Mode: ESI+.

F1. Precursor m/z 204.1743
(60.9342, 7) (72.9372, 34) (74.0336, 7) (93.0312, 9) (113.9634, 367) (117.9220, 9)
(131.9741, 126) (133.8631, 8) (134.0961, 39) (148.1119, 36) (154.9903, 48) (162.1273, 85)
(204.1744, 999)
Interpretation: Best ion formula, uncertain: C14H22N+. This scan alone may not settle the call. RT 9.3 min.

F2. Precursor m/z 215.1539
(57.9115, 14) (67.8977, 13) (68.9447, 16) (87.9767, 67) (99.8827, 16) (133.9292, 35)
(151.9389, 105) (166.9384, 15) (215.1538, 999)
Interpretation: Likely inorganic or metal-containing ion. (p = 0.80). RT 9.4 min.

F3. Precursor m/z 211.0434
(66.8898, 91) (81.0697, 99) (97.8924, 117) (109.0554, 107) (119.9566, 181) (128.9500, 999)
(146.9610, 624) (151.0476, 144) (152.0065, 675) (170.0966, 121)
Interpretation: Likely inorganic or metal-containing ion. (p = 0.80). RT 9.3 min.

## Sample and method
Organism or sample type: Rattus
MS platform: Q Exactive
Preparation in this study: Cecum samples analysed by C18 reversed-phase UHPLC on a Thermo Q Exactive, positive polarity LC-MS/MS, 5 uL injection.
Material: cecum
Method: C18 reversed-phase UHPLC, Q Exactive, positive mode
Data set: SEED - Rat Cecum
